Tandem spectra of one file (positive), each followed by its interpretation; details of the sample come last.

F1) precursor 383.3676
picco 383.366: 10000 = precursor
picco 95.086: 2269 = C7H11+
picco 163.150: 2146 = C12H19+
picco 109.100: 2063 = C8H13+
picco 175.148: 1752 = C13H19+
picco 123.116: 1587 = C9H15+
picco 161.133: 1460 = C12H17+
picco 189.162: 1328 = C14H21+
picco 177.163: 1206 = C13H21+
picco 207.211: 1107 = C15H27+
Annotation: Best ion formula, uncertain: C28H47+. (p = 0.75). Retention time: 1024 s.

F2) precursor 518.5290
picco 501.503: 10000 = C35H65O+ loss of NH3
picco 483.492: 4495 = C35H63+ loss of H2O + NH3
picco 502.505: 4241
picco 95.084: 1923 = C7H11+
picco 484.493: 1881
picco 518.527: 1553 = precursor
picco 97.099: 1383 = C7H13+
picco 135.118: 1132 = C10H15+
picco 109.102: 1088 = C8H13+
picco 123.117: 1085 = C9H15+
Annotation: Likely formula C35H64O ([M+NH4]+, ion C35H68NO+). (p = 0.72). Retention time: 1040 s.
Structure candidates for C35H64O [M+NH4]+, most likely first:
- 0.09 CCCCCCCCCCCCC=CCCCCCC=CCCCCCC=CCCCCCC(C)=O (in silico)
- 0.09 pentatriaconta-6,9,26-trien-18-one, CCCCCC=CCC=CCCCCCCCC(=O)CCCCCCCC=CCCCCCCCC
- 0.82 something else

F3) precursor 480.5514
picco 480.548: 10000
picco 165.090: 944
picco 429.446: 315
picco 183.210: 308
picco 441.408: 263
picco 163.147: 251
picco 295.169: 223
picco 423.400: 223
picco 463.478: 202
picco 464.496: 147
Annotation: Not annotated. Retention time: 1080 s.

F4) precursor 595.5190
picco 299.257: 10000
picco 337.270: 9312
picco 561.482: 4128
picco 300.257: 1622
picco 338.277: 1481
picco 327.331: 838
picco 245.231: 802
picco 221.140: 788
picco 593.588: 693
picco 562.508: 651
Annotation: Unassigned. Retention time: 1144 s.

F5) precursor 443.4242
picco 443.422: 10000 = precursor
picco 177.164: 3066 = C13H21+
picco 95.084: 1675 = C7H11+
picco 235.243: 1653 = C17H31+
picco 109.100: 1171 = C8H13+
picco 425.414: 1119 = C31H53+ loss of H2O
picco 123.117: 900 = C9H15+
picco 151.147: 894 = C11H19+
picco 137.134: 861 = C10H17+
picco 203.177: 770 = C15H23+
Annotation: Likely formula C31H54O ([M+H]+, ion C31H55O+). (p = 0.83). Retention time: 1153 s.

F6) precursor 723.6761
picco 191.180: 10000 = C14H23+
picco 721.501: 10000
picco 409.381: 9979
picco 423.396: 7712
picco 219.211: 6578 = C16H27+
picco 123.119: 4323
picco 149.135: 4222
picco 177.164: 4062 = C13H21+
picco 109.099: 3905 = C8H13+
picco 721.678: 3759
Annotation: Best ion formula, uncertain: C48H87N2O2+. This ion alone may not settle the call. (p = 0.90). Retention time: 1157 s.

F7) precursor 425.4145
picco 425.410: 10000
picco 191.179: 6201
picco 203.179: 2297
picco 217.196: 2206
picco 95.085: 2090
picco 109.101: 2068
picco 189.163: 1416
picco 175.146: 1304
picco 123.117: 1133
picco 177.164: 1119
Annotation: Formula candidates: C31H53+ 0.73. Assuming C31H53+: fragment formulas: 217.196 C16H25+, 203.179 C15H23+, 191.179 C14H23+, 189.163 C14H21+, 177.164 C13H21+, 175.146 C13H19+, 123.117 C9H15+, 109.101 C8H13+, 95.085 C7H11+. Retention time: 1160 s.

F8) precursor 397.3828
picco 397.381: 10000 = precursor
picco 147.116: 2220 = C11H15+
picco 379.251: 1578
picco 161.135: 1306
picco 95.084: 1252 = C7H11+
picco 189.163: 1068 = C14H21+
picco 109.101: 858 = C8H13+
picco 149.132: 848 = C11H17+
picco 177.162: 837 = C13H21+
picco 243.215: 762
Annotation: Best ion formula, uncertain: C29H49+. Likely class: Steroids and steroid derivatives. (p = 0.90). Retention time: 1172 s.

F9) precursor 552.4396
picco 423.395: 10000 = C31H51+
picco 203.180: 3210 = C15H23+
picco 424.399: 2439
picco 163.148: 2188 = C12H19+
picco 149.132: 2139 = C11H17+
picco 205.195: 2080 = C15H25+
picco 219.211: 1689 = C16H27+
picco 217.195: 1591 = C16H25+
picco 177.162: 1510 = C13H21+
picco 109.101: 1483 = C8H13+
Annotation: Best ion formula, uncertain: C36H58NO3+. (p = 0.77). Retention time: 1179 s.

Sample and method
Species: Euphorbia weberbaueri
Acquired on: Maxis II q-TOF
Preparation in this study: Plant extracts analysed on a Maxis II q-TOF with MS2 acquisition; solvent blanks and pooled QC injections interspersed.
Dataset: Various plant parts
